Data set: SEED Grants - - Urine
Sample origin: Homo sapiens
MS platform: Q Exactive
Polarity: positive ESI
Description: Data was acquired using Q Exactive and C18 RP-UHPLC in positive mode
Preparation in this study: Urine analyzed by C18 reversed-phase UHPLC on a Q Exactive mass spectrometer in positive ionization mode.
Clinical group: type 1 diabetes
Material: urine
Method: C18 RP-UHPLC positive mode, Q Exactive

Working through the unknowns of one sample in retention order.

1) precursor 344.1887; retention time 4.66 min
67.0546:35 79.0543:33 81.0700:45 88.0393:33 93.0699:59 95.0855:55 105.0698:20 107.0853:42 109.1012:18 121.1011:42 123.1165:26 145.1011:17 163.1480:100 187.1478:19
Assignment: Fragment formulas: 163.1480 C12H19+, 93.0699 C7H9+. C17H30NO4S+; most likely C17H29NO4S as [M+H]+. No structure assigned. Confidence 0.72.

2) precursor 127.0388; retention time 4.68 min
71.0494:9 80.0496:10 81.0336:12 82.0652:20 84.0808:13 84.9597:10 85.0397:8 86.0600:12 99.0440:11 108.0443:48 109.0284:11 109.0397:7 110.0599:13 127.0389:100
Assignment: Losses from the precursor: H2O to 109.0284, CO to 99.0440, CH2O2 to 81.0336. Fragments with one fitting formula: 109.0284 C6H5O2+, 99.0440 C5H7O2+, 85.0397 C3H5N2O+, 81.0336 C5H5O+, 71.0494 C4H7O+. Formula: undetermined. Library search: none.

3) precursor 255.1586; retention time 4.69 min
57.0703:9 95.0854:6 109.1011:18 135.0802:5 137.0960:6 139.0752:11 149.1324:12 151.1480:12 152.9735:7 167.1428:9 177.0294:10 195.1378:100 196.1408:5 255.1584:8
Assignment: Losses from the precursor: C2H4O2 to 195.1378, C6H10O4 to 109.1011. Assigned ions: 195.1378 C12H19O2+, 151.1480 C11H19+, 149.1324 C11H17+, 109.1011 C8H13+. C14H23O4+; most likely C14H22O4 as [M+H]+. No structure assigned. Confidence 0.89.

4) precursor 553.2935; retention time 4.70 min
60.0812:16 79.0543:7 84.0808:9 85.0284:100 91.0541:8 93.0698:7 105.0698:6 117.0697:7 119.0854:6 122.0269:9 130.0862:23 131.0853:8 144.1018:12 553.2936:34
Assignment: Fragments with one fitting formula: 144.1018 C7H14NO2+, 131.0853 C10H11+, 130.0862 C6H12NO2+, 117.0697 C9H9+, 91.0541 C7H7+, 85.0284 C4H5O2+, 84.0808 C5H10N+, 60.0812 C3H10N+. Possible markers: 85.0284 (the acylcarnitine marker). Tentative formulas, best first: C28H45N2O7S+ (score 0.49, explains 100%). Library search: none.

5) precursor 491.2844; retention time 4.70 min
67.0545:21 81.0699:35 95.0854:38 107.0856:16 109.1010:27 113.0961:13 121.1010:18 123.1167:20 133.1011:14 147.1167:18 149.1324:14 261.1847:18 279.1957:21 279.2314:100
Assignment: Assigned ions: 279.2314 C18H31O2+, 109.1010 C8H13+, 95.0854 C7H11+, 81.0699 C6H9+. C24H43O10+; most likely C24H42O10 as [M+H]+. No structure assigned. Class: Fatty Acyls. Confidence 0.89.
Chance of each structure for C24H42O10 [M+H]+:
- 0.10 12-Hydroxy-13-O-glucuronoside-octadec-9Z-enoate, CCCCCC(O)C(CC=CCCCCCCCC(=O)O)OC1OC(C(=O)O)C(O)C(O)C1O
- 0.08 12-O-Glucuronoside-13-hydroxyoctadec-9Z-enoate, CCCCCC(OC1OC(C(=O)O)C(O)C(O)C1O)C(O)CC=CCCCCCCCC(=O)O
- 0.07 9-Hydroxy-10-O-glucuronoside-12Z-octadecenoate, CCCCCC=CCC(OC1OC(C(=O)O)C(O)C(O)C1O)C(O)CCCCCCCC(=O)O
- 0.03 10-Hydroxy-octadec-12Z-enoate-9-glucuronide, CCCCCC=CCC(O)C(CCCCCCCC(=O)O)OC1OC(C(=O)O)C(O)C(O)C1O
- 0.72 none of these

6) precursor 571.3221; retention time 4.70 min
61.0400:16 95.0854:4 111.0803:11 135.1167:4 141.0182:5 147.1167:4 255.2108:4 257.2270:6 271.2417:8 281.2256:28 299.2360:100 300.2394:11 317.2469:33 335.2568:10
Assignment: Fragments with one fitting formula: 111.0803 C7H11O+. Tentative formulas, best first: C28H47N2O10+ (score 0.40, explains 100%). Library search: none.

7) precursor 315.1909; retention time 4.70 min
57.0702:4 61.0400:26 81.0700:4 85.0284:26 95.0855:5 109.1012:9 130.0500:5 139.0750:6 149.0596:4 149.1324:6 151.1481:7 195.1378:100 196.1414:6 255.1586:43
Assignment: Tentative formulas, best first: C15H27N2O5+ (score 0.66, explains 93%). The first would be C15H26N2O5 as [M+H]+. If C15H27N2O5+: assigned ions: 255.1586 C14H23O4+, 195.1378 C12H19O2+, 109.1012 C8H13+, 85.0284 C4H5O2+. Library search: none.

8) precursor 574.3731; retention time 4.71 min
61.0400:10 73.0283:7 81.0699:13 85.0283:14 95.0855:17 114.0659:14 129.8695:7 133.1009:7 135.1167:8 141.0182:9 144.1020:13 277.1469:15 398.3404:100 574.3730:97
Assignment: Losses from the precursor: C6H8O6 to 398.3404. Fragment formulas: 398.3404 C27H44NO+, 144.1020 C7H14NO2+, 95.0855 C7H11+, 85.0283 C4H5O2+. Ion formula probably C33H52NO7+. Confidence 0.51.

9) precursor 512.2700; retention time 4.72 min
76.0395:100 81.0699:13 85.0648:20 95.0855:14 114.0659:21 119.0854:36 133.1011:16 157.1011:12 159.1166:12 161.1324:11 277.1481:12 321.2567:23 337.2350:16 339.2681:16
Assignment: Ion formula probably C26H42NO7S+. Class: Steroids and steroid derivatives. Confidence 0.72.
Chance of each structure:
- 0.27 CC(CCC(=O)NCC(=O)O)C1CCC2C3CC=C4CC(OS(=O)(=O)O)CCC4(C)C3CCC12C as [M+H]+
- 0.05 CC(CCC(=O)NCC(=O)O)C1CCC2C3C(O)CC4CC(OS(=O)(=O)O)CCC4(C)C3CCC12C as [M+H-H2O]+
- 0.68 none of these

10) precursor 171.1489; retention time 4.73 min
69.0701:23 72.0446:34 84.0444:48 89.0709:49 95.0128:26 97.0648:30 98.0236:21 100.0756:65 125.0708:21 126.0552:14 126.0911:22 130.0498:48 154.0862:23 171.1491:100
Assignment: Losses from the precursor: C2H7N to 126.0911. Fragment formulas: 100.0756 C5H10NO+, 89.0709 C3H9N2O+, 84.0444 C4H6NO+, 72.0446 C3H6NO+. C9H19N2O+; most likely C9H18N2O as [M+H]+. No structure assigned. Confidence 0.89.
Chance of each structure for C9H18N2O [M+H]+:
- 0.12 3-Cyclohexyl-1,1-dimethylurea, CN(C)C(=O)NC1CCCCC1
- 0.88 none of these

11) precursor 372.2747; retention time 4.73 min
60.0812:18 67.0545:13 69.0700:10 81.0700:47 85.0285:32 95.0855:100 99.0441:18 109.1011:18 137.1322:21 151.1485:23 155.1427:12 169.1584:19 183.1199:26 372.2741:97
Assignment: Ion formula probably C20H38NO5+. Confidence 0.87.

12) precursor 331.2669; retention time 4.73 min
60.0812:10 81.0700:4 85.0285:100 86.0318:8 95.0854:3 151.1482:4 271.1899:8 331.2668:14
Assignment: The ion is C18H36NO4+. Class: Fatty Acyls. The selected precursor is its M+1 isotope peak. Confidence 0.96.

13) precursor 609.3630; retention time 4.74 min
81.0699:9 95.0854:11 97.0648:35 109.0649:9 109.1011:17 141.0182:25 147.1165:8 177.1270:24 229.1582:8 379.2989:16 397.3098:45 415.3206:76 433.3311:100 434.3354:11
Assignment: Losses from the precursor: C6H8O6 to 433.3311. Main product ions: 433.3311 C27H45O4+, 415.3206 C27H43O3+, 397.3098 C27H41O2+, 177.1270 C12H17O+, 141.0182 C6H5O4+, 97.0648 C6H9O+. C33H53O10+; most likely C33H52O10 as [M+H]+. No structure assigned. Class: Steroids and steroid derivatives. Confidence 0.89.

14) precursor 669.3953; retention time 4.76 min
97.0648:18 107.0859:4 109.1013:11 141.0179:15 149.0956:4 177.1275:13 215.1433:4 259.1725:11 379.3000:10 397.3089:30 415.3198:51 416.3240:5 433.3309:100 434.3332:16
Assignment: Fragments with one fitting formula: 109.1013 C8H13+, 97.0648 C6H9O+. Tentative formulas, best first: C34H57N2O11+ (score 0.26, explains 90%). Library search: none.

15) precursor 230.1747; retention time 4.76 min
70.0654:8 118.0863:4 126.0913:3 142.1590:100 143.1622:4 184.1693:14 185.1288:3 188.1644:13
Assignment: Losses from the precursor: C2H2O to 188.1644, CH2O2 to 184.1693. Fragments: 184.1693 C11H22NO+, 142.1590 C9H20N+. [M+H]+ of C12H23NO3, probably 2-acetamidodecanoic acid, CCCCCCCCC(NC(C)=O)C(=O)O. Class: Carboxylic acids and derivatives. Confidence 0.74.
Chance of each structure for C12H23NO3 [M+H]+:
- 0.74 2-acetamidodecanoic acid, CCCCCCCCC(NC(C)=O)C(=O)O
- 0.26 none of these

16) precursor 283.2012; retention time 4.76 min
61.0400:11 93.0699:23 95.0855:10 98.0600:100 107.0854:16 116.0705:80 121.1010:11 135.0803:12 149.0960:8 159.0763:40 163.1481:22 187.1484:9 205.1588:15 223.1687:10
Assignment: C15H27N2O3+; most likely C15H26N2O3 as [M+H]+. No structure assigned. This scan alone may not settle the call. Confidence 0.86.

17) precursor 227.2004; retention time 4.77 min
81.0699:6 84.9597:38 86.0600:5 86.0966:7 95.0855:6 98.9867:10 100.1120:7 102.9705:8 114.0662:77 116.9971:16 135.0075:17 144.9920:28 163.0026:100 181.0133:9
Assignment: The ion is C14H27O2+. This scan alone may not settle the call. Some main peaks are unassigned, so the spectrum may be mixed.

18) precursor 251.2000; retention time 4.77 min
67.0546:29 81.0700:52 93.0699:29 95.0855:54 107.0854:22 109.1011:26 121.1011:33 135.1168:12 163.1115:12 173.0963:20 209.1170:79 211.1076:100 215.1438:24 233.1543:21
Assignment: Fragments: 121.1011 C9H13+, 95.0855 C7H11+, 81.0700 C6H9+. The ion is C16H27O2+. Confidence 1.00.

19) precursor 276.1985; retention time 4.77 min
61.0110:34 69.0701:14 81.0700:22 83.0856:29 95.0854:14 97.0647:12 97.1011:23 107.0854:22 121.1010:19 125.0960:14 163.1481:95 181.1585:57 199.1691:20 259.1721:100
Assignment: Losses from the precursor: NH3 to 259.1721. Tentative formulas, best first: C14H30NO2S+ (score 0.82, explains 100%). The first would be C14H29NO2S as [M+H]+. If C14H30NO2S+: assigned ions: 259.1721 C14H27O2S+, 181.1585 C12H21O+, 163.1481 C12H19+. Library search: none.

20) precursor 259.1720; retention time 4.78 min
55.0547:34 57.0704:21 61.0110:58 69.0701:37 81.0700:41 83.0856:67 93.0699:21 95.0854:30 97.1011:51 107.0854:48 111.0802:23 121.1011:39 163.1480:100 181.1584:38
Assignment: Tentative formulas, best first: C14H27O2S+ (score 0.62, explains 100%). If C14H27O2S+: peaks explained: 163.1480 C12H19+, 83.0856 C6H11+. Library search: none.

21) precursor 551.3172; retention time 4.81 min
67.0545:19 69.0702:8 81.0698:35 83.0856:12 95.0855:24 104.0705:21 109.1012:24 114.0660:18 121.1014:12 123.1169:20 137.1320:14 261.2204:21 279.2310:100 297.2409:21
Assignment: Fragments with one fitting formula: 137.1320 C10H17+, 123.1169 C9H15+, 114.0660 C4H8N3O+, 109.1012 C8H13+, 104.0705 C4H10NO2+, 95.0855 C7H11+, 81.0698 C6H9+, 67.0545 C5H7+. Formula: undetermined. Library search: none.

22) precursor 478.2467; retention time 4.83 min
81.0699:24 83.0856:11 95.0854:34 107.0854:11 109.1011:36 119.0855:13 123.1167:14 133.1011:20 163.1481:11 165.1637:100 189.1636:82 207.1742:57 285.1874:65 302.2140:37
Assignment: Losses from the precursor: C6H8O6 to 302.2140. Fragments with one fitting formula: 165.1637 C12H21+, 133.1011 C10H13+, 123.1167 C9H15+, 119.0855 C9H11+, 109.1011 C8H13+, 95.0854 C7H11+, 83.0856 C6H11+, 81.0699 C6H9+. Tentative formulas, best first: C22H40NO8S+ (score 0.46, explains 100%). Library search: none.

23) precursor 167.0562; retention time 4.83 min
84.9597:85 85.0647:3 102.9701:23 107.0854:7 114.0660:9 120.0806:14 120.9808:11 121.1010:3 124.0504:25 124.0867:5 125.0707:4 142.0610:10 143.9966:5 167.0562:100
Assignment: Losses from the precursor: HNCO to 124.0504. C6H7N4O2+; most likely C6H6N4O2 as [M+H]+. No structure assigned. Some main peaks are unassigned, so the spectrum may be mixed.

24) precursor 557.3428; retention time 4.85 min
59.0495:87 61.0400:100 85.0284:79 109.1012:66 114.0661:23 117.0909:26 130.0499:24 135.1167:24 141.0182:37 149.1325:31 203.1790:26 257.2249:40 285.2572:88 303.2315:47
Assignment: C28H49N2O9+; most likely C28H45NO9 as [M+NH4]+. No structure assigned. This scan alone may not settle the call. Confidence 0.71.

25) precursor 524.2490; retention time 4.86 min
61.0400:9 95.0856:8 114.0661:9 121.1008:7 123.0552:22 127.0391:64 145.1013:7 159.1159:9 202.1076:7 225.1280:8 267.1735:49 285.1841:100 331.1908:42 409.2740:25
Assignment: Fragment formulas: 331.1908 C20H27O4+, 285.1841 C19H25O2+, 267.1735 C19H23O+, 127.0391 C6H7O3+. C26H38NO10+; most likely C26H34O10 as [M+NH4]+. No structure assigned. Confidence 0.84.

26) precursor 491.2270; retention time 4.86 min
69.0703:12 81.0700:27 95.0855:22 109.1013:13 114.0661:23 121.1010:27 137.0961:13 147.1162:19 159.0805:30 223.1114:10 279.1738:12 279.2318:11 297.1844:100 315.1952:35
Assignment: Losses from the precursor: C6H8O6 to 315.1952. Fragments: 315.1952 C20H27O3+, 297.1844 C20H25O2+. C26H35O9+; most likely C26H34O9 as [M+H]+. No structure assigned. Confidence 0.79.
Chance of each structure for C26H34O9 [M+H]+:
- 0.33 4-Ketoretinoic acid glucuronide, CC(C=CC1=C(C)C(=O)CCC1(C)C)=CC=CC(C)=CC(=O)OC1OC(C(=O)O)C(O)C(O)C1O
- 0.11 4-Oxo-9-cis-retinoyl-beta-glucuronide, CC(C=CC1=C(C)CCC(=O)C1(C)C)=CC=CC(C)=CC(=O)OC1OC(C(=O)O)C(O)C(O)C1O
- 0.56 none of these

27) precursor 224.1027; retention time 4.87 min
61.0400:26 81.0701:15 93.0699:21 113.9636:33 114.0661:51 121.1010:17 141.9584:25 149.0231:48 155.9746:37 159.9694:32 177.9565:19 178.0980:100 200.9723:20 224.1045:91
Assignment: Losses from the precursor: CH2O2 to 178.0980. Tentative formulas, best first: C10H14N3O3+ (score 0.74, explains 60%). The first would be C10H13N3O3 as [M+H]+. If C10H14N3O3+: fragment formulas: 178.0980 C9H12N3O+, 149.0231 C8H5O3+, 121.1010 C9H13+, 114.0661 C4H8N3O+, 93.0699 C7H9+, 81.0701 C6H9+. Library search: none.

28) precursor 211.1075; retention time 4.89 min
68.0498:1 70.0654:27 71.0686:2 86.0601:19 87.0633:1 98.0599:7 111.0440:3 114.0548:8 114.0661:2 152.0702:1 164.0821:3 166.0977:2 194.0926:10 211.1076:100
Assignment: Assigned ions: 114.0548 C5H8NO2+, 111.0440 C6H7O2+, 98.0599 C5H8NO+, 86.0601 C4H8NO+, 70.0654 C4H8N+, 68.0498 C4H6N+. Tentatively Cyclic-Pro-hyp, O=C1C2CC(O)CN2C(=O)C2CCCN12 or a related isomer (C10H14N2O3, [M+H]+). Class: Carboxylic acids and derivatives. Confidence 0.59.
Chance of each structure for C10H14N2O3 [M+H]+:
- 0.59 Cyclic-Pro-hyp, O=C1C2CC(O)CN2C(=O)C2CCCN12
- 0.41 none of these

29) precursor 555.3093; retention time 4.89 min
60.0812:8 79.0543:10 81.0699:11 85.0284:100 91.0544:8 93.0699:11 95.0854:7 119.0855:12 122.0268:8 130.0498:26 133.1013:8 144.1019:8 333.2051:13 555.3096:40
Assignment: Tentative formulas, best first: C28H47N2O7S+ (score 0.60, explains 100%). If C28H47N2O7S+: fragment formulas: 130.0498 C5H8NO3+, 85.0284 C4H5O2+. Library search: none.
